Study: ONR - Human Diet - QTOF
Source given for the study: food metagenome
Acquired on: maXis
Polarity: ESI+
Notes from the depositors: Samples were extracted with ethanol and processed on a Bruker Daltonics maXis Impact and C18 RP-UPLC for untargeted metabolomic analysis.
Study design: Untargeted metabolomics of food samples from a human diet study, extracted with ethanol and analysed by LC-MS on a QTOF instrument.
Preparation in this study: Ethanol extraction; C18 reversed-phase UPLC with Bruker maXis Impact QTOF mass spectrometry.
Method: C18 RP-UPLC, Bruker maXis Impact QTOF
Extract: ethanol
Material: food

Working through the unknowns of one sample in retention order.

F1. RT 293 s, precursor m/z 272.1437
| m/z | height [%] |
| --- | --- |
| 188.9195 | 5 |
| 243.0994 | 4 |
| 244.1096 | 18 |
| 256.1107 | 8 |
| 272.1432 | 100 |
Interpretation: Tentative composition C20H18N+. This scan alone may not settle the call.

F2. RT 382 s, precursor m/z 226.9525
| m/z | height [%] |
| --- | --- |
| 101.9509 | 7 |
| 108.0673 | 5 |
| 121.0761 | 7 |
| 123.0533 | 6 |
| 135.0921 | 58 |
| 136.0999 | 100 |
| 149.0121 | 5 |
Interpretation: Unassigned.

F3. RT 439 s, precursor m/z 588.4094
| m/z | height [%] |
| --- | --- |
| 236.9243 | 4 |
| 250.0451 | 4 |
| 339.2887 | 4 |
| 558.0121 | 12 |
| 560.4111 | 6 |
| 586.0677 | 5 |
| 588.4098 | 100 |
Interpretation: Ion formula C30H55N5NaO5+; adduct and structure open. This ion alone may not settle the call.

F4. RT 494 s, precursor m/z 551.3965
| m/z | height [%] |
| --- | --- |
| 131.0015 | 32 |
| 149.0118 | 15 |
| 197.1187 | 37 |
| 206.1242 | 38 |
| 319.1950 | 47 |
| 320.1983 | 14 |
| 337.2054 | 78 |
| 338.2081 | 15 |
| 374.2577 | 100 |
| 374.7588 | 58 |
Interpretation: No annotation.

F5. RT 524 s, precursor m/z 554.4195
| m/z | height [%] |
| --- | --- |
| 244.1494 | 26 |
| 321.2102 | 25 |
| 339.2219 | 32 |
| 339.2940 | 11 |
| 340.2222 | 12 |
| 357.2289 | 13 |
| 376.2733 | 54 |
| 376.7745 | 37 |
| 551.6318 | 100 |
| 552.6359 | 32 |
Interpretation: No annotation.

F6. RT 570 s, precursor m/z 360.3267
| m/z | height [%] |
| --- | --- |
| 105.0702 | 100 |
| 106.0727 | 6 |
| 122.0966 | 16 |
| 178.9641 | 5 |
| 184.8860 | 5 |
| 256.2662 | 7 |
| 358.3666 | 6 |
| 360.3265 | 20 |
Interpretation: [M+H]+ of C24H41NO; probably C16 0 N-Acyl 2-phenylethylamine, CCCCCCCCCCCCCCCC(=O)NCCc1ccccc1 or a near isomer. Confidence 0.79.
Candidates for C24H41NO [M+H]+, with the chance of each: C16 0 N-Acyl 2-phenylethylamine, CCCCCCCCCCCCCCCC(=O)NCCc1ccccc1, p=0.79 | none of these, p=0.21
Assigned peaks: 360.3265 = C24H42NO+ precursor | 122.0966 = C8H12N+ | 105.0702 = C8H9+

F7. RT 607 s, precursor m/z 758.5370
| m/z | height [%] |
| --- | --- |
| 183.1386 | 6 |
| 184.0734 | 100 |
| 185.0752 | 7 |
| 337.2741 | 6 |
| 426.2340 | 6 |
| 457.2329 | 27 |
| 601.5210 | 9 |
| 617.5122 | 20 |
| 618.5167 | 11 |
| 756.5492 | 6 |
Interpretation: Tentative composition C41H77NO9P+. Confidence 0.86.
Assigned peaks: 618.5167 = C39H71O3P+• | 601.5210 = C39H69O4+ | 337.2741 = C21H37O3+ | 184.0734 = C5H15NO4P+ | 183.1386 = C11H19O2+

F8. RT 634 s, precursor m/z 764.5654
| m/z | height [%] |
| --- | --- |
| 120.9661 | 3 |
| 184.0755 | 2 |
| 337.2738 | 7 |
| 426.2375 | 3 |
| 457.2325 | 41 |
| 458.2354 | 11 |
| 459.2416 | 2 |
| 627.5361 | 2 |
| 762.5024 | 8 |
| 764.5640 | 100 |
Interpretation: Ion formula C42H79NNaO9+; adduct and structure open. This ion alone may not settle the call.
